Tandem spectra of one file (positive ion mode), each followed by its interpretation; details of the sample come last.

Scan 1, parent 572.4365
[57.070, 0.14 C4H9+ | 71.086, 0.22 C5H11+ | 73.065, 0.07 C4H9O+ | 85.102, 0.20 C6H13+ | 89.060, 1.00 C4H9O2+ | 117.091, 0.06 C6H13O2+ | 133.086, 0.42 C6H13O3+ | 177.112, 0.12 C8H17O4+ | 229.214, 0.04 | 481.907, 0.04]
What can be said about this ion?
[M+NH4]+ of C28H58O10; a weak lead is CCCCCCCCCCOCCOCCOCCOCCOCCOCCOCCOCCOCCO or something close to it. Confidence 0.53. RT = 6.3 min.
Ranked candidates for C28H58O10 [M+NH4]+: CCCCCCCCCCOCCOCCOCCOCCOCCOCCOCCOCCOCCO (0.53) | CC(C)CCCCCCCOCCOCCOCCOCCOCCOCCOCCOCCOCCO (0.04) | not listed (0.43)

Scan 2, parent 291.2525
[57.070, 0.28 C4H9+ | 71.086, 0.27 C5H11+ | 85.101, 0.29 C6H13+ | 89.060, 1.00 | 133.085, 0.16 | 151.097, 0.24 C6H15O4+]
Identity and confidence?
Likely 2-[2-(2-decoxyethoxy)ethoxy]ethanol, CCCCCCCCCCOCCOCCOCCO or a close isomer (C16H34O4, [M+H]+). Class: Organooxygen compounds. Confidence 0.73. RT = 6.3 min.
Ranked candidates for C16H34O4 [M+H]+: 2-[2-(2-decoxyethoxy)ethoxy]ethanol, CCCCCCCCCCOCCOCCOCCO (0.73) | not listed (0.27)

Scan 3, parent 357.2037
[67.993, 0.12 | 81.070, 0.18 C6H9+ | 83.086, 0.20 C6H11+ | 90.977, 0.98 | 93.070, 0.14 C7H9+ | 95.086, 0.17 C7H11+ | 107.086, 0.22 C8H11+ | 109.101, 0.26 C8H13+ | 119.086, 0.26 C9H11+ | 121.102, 0.46 C9H13+ | 133.099, 0.12 | 135.117, 0.31 C10H15+ | 147.117, 0.27 C11H15+ | 149.132, 0.54 C11H17+ | 161.132, 0.49 C12H17+ | 163.149, 0.15 C12H19+ | 175.149, 0.12 C13H19+ | 191.104, 0.15 C10H16NaO2+ | 220.936, 0.18 | 221.155, 0.15 | 261.183, 0.15 C15H26NaO2+ | 329.166, 0.16 | 357.203, 1.00 C20H30NaO4+ precursor]
Identity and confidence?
Likely formula C20H30O4 ([M+Na]+, ion C20H30NaO4+). A better scan would help confirm this. Confidence 0.72. RT = 6.3 min

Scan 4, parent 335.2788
[57.070, 0.23 C4H9+ | 71.086, 0.27 C5H11+ | 85.101, 0.25 C6H13+ | 89.060, 1.00 | 107.070, 0.04 C4H11O3+ | 133.086, 0.27 | 177.112, 0.06 | 195.123, 0.12 C8H19O5+ | 335.280, 0.05 C18H39O5+ precursor]
Which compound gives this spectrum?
[M+H]+ of C18H38O5; a weak lead is 2-[2-[2-(2-decoxyethoxy)ethoxy]ethoxy]ethanol, CCCCCCCCCCOCCOCCOCCOCCO or something close to it. Class: Organooxygen compounds. Confidence 0.70. RT = 6.3 min.
Ranked candidates for C18H38O5 [M+H]+: 2-[2-[2-(2-decoxyethoxy)ethoxy]ethoxy]ethanol, CCCCCCCCCCOCCOCCOCCOCCO (0.70) | not listed (0.30)

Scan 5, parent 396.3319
[57.070, 0.24 C4H9+ | 71.086, 0.20 C5H11+ | 73.065, 0.04 | 83.086, 0.04 C6H11+ | 85.101, 0.28 C6H13+ | 89.060, 1.00 C4H9O2+ | 133.086, 0.52 C6H13O3+ | 177.112, 0.05 C8H17O4+ | 239.149, 0.14 C10H23O6+ | 379.306, 0.19 C20H43O6+]
Best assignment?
[M+NH4]+ of C20H42O6; a weak lead is 2-[2-[2-[2-(2-decoxyethoxy)ethoxy]ethoxy]ethoxy]ethanol, CCCCCCCCCCOCCOCCOCCOCCOCCO or something close to it. Class: Organooxygen compounds. Confidence 0.52. RT = 6.3 min.
Ranked candidates for C20H42O6 [M+NH4]+: 2-[2-[2-[2-(2-decoxyethoxy)ethoxy]ethoxy]ethoxy]ethanol, CCCCCCCCCCOCCOCCOCCOCCOCCO (0.52) | CCCCC(C)CCCCOCCOCCOCCOCCOCCO (0.06) | CCCCCCC(C)CCOCCOCCOCCOCCOCCO (0.05) | CC(C)CCCCCCCOCCOCCOCCOCCOCCO (0.04) | CCCCCC(C)CCCOCCOCCOCCOCCOCCO (0.04) | not listed (0.29)

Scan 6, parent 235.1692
[57.070, 0.22 C4H9+ | 104.036, 0.01 | 122.107, 0.02 | 134.891, 0.02 | 179.107, 0.25 C11H15O2+ | 185.945, 0.02 | 235.169, 1.00 C15H23O2+ precursor]
Annotation?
Tentatively 3,5-Ditert-butyl-4-hydroxybenzaldehyde, CC(C)(C)c1cc(C=O)cc(C(C)(C)C)c1O (C15H22O2, [M+H]+). Confidence 0.56. RT = 6.3 min.
Ranked candidates for C15H22O2 [M+H]+: 3,5-Ditert-butyl-4-hydroxybenzaldehyde, CC(C)(C)c1cc(C=O)cc(C(C)(C)C)c1O (0.56) | 3,5-Di-tert-butylsalicylaldehyde, CC(C)(C)c1cc(C=O)c(O)c(C(C)(C)C)c1 (0.09) | not listed (0.35)

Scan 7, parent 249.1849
[57.070, 0.19 C4H9+ | 70.929, 0.05 | 81.070, 0.05 C6H9+ | 193.122, 0.66 C12H17O2+ | 222.139, 0.05 | 249.185, 1.00 C16H25O2+ precursor]
Annotation?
Likely formula C16H24O2 ([M+H]+, ion C16H25O2+). Confidence 0.84. RT = 6.3 min.
Ranked candidates for C16H24O2 [M+H]+: 3',5'-Bis(tert-butyl)-4'-hydroxyacetophenone, CC(=O)c1cc(C(C)(C)C)c(O)c(C(C)(C)C)c1 (0.49) | 4-tert-butyl-3-methoxy-2-(3-methylbut-2-enyl)phenol, COc1c(C(C)(C)C)ccc(O)c1CC=C(C)C (0.09) | 3-tert-butyl-2-hydroxy-5-pentylbenzaldehyde, CCCCCc1cc(C=O)c(O)c(C(C)(C)C)c1 (0.08) | not listed (0.34)

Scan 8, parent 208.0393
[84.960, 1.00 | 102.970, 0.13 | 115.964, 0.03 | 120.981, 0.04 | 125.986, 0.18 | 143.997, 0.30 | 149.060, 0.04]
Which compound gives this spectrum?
Probably not a sample metabolite as such: calcium adduct ion, CaC7H10N3O2+. Confidence 0.80. RT = 6.3 min

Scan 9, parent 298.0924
[52.053, 0.04 | 71.050, 0.09 C4H7O+ | 78.956, 0.04 | 95.086, 0.10 C7H11+ | 105.059, 0.05 | 145.102, 0.11 C11H13+ | 164.017, 0.06 C8H6NOS+ | 190.069, 0.11 C11H12NS+ | 210.004, 0.42 C9H8NOS2+ | 218.064, 0.14 C12H12NOS+ | 219.071, 0.21 C12H13NOS+• | 238.073, 0.23 C12H16NS2+ | 251.043, 0.21 C12H13NOS2+• | 266.067, 1.00 C13H16NOS2+ | 298.093, 0.79 C14H20NO2S2+ precursor]
Best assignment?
Likely formula C14H19NO2S2 ([M+H]+, ion C14H20NO2S2+). Confidence 0.84. RT = 6.4 min

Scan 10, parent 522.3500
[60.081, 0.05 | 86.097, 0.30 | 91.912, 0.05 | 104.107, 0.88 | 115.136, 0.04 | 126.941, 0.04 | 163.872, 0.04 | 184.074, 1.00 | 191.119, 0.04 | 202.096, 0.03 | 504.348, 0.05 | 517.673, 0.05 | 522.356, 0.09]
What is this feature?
Fragments with one fitting formula: 104.107 C5H14NO+, 86.097 C5H12N+. RT = 6.4 min

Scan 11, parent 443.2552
[69.070, 0.04 | 81.070, 0.04 | 90.977, 0.03 | 95.086, 0.04 | 108.148, 0.03 | 109.102, 0.05 C8H13+ | 123.117, 0.03 | 149.096, 1.00 C10H13O+ | 150.100, 0.03 | 159.117, 0.04 C12H15+ | 165.091, 0.14 C10H13O2+ | 173.133, 0.04 C13H17+ | 195.997, 0.03 | 217.194, 0.03 | 233.789, 0.03 | 265.768, 0.04 | 392.718, 0.03 | 425.340, 0.06 | 443.255, 0.34 C25H40KO4+ precursor]
What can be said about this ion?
[M+K]+ of C25H40O4; a weak lead is methyl (3alpha)-3-hydroxy-12-oxocholan-24-oate, COC(=O)CCC(C)C1CCC2C3CCC4CC(O)CCC4(C)C3CC(=O)C12C or something close to it. Another ion of the same compound would help confirm this. Confidence 0.56. RT = 6.4 min

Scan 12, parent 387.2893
[81.070, 0.30 C6H9+ | 93.070, 0.11 C7H9+ | 95.086, 0.29 C7H11+ | 105.070, 0.33 C8H9+ | 107.086, 0.23 C8H11+ | 109.101, 0.25 C8H13+ | 115.075, 0.23 C6H11O2+ | 121.101, 0.24 C9H13+ | 133.101, 0.26 C10H13+ | 135.080, 0.16 C9H11O+ | 145.101, 0.25 C11H13+ | 147.117, 0.27 C11H15+ | 159.117, 0.11 C12H15+ | 161.132, 0.12 C12H17+ | 175.112, 0.14 C12H15O+ | 191.107, 0.40 C12H15O2+ | 199.148, 0.27 C15H19+ | 209.134, 0.10 C16H17+ | 213.164, 0.33 C16H21+ | 215.179, 0.44 C16H23+ | 227.144, 0.14 C16H19O+ | 227.180, 0.12 C17H23+ | 241.195, 0.10 C18H25+ | 319.243, 0.14 C24H31+ | 337.253, 0.34 C24H33O+ | 355.264, 0.37 C24H35O2+ | 369.279, 1.00 C25H37O2+ | 387.289, 0.53 C25H39O3+ precursor]
Best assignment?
[M+H-2H2O]+ of C25H42O5; a weak lead is Cholic Acid, Methyl Ester, COC(=O)CCC(C)C1CCC2C3C(O)CC4CC(O)CCC4(C)C3CC(O)C12C or something close to it. Confidence 0.57. RT = 6.4 min

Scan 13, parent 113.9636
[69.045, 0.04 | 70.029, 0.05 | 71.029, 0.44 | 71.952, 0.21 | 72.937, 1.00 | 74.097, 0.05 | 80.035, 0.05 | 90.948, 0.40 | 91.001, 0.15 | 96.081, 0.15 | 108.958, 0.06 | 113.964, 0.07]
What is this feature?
Probably not a sample metabolite as such: iron adduct ion, FeC2H4NO+. Confidence 0.97. RT = 6.4 min

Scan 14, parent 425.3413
[69.070, 0.14 C5H9+ | 81.070, 0.35 C6H9+ | 83.086, 0.08 C6H11+ | 90.977, 0.38 | 95.086, 0.30 C7H11+ | 97.101, 0.07 C7H13+ | 107.086, 0.10 C8H11+ | 109.101, 0.32 C8H13+ | 121.102, 0.08 C9H13+ | 123.117, 0.08 C9H15+ | 133.102, 0.13 C10H13+ | 135.117, 0.10 C10H15+ | 137.133, 0.09 C10H17+ | 145.101, 0.07 C11H13+ | 147.117, 0.23 C11H15+ | 149.096, 0.11 C10H13O+ | 149.132, 0.06 C11H17+ | 159.117, 0.13 C12H15+ | 161.133, 0.08 C12H17+ | 165.091, 1.00 C10H13O2+ | 177.092, 0.07 C11H13O2+ | 193.875, 0.06 | 201.163, 0.10 C15H21+ | 213.165, 0.08 C16H21+ | 220.934, 0.10 | 255.211, 0.11 C19H27+ | 285.138, 0.06 | 425.342, 0.77 C29H45O2+ precursor]
What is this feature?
Likely formula C29H44O2 ([M+H]+, ion C29H45O2+). Confidence 0.84. RT = 6.5 min.
Ranked candidates for C29H44O2 [M+H]+: alpha-Tocotrienol, CC(C)=CCCC(C)=CCCC(C)=CCCC1(C)CCc2c(C)c(O)c(C)c(C)c2O1 (0.48) | C=C(CCC=C(C)CCC=C(C)CCC=C(C)C)CCc1c(C)c(O)c(C)c(C)c1O (0.11) | C=CC(=C(C)CCC=C(C)CCCC(C)C)C1(C)CCc2c(C)c(O)c(C)c(C)c2O1 (0.05) | not listed (0.36)

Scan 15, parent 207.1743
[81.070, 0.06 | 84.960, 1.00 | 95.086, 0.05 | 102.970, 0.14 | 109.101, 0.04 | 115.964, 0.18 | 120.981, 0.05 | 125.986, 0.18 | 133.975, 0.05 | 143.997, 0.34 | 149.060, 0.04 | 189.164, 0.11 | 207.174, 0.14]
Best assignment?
Tentative composition C14H23O+. A better scan would help confirm this. Much of the strong signal is not assigned to this ion. RT = 6.5 min

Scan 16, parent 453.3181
[74.964, 0.01 | 115.037, 0.32 C3H8NaO3+ | 307.381, 0.01 | 361.271, 0.02 C21H38NaO3+ | 453.319, 1.00 C24H46NaO6+ precursor]
Which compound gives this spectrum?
Tentative composition C24H46NaO6+. Confidence 0.52. RT = 6.5 min.
Ranked candidates for C24H46O6 [M+Na]+: Sorbitan stearate, CCCCCCCCCCCCCCCCCC(=O)OCC(O)C1OCC(O)C1O (0.34) | not listed (0.66)

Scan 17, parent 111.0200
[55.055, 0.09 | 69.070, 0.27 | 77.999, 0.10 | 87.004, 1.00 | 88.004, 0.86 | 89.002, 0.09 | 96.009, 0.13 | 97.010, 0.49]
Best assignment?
No annotation. RT = 6.6 min

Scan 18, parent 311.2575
[67.055, 0.21 C5H7+ | 69.070, 0.10 C5H9+ | 71.086, 1.00 C5H11+ | 81.070, 0.44 C6H9+ | 83.086, 0.10 C6H11+ | 93.070, 0.15 C7H9+ | 95.086, 0.39 C7H11+ | 99.080, 0.95 C6H11O+ | 105.070, 0.11 C8H9+ | 107.086, 0.13 C8H11+ | 109.101, 0.14 C8H13+ | 121.101, 0.22 C9H13+ | 123.117, 0.09 C9H15+ | 131.085, 0.10 C10H11+ | 135.117, 0.12 C10H15+ | 147.117, 0.68 C11H15+ | 153.128, 0.10 C10H17O+ | 163.112, 0.11 C11H15O+ | 163.148, 0.12 C12H19+ | 165.127, 0.20 C11H17O+ | 167.143, 0.09 C11H19O+ | 173.132, 0.10 | 181.159, 0.08 C12H21O+ | 243.210, 0.20 C18H27+ | 261.221, 0.29 C18H29O+ | 279.232, 0.69 C18H31O2+ | 280.235, 0.10 | 311.257, 0.08 C19H35O3+ precursor]
Best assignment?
A weak lead: FA 18:2;O methyl ester, C19H34O3, [M+H]+. Confidence 0.65. RT = 6.6 min

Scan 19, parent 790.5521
[89.060, 0.18 C4H9O2+ | 133.086, 0.10 C6H13O3+ | 227.201, 1.00 C14H27O2+ | 228.204, 0.07]
Which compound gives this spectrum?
Likely CCCCCCCCCCCC(=O)OCCOCCOCCOCCOCCOCCOCCOCCOCCOCCOCCOCCOCCO or a close isomer (C38H76O15, [M+NH4]+). Confidence 0.73. RT = 6.6 min.
Ranked candidates for C38H76O15 [M+NH4]+: CCCCCCCCCCCC(=O)OCCOCCOCCOCCOCCOCCOCCOCCOCCOCCOCCOCCOCCO (0.73) | not listed (0.27)

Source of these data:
Organism or sample type: Rattus norvegicus
Instrument: Q Exactive
Study design: Fecal metabolomics of rats on a control or prebiotic diet, housed under normal light-dark cycles (NLD) or chronic disruption of rhythms (CDR), with sleep disruption (SD) or home cage (HC) conditions. The study asks how diet and circadian disruption change the gut metabolome.
Preparation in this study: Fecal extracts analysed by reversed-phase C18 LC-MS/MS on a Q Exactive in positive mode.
Treatment: prebiotic diet
Material: feces
Setting: chronic disruption of rhythms
Dataset: ONR Primary - Rat - fecal
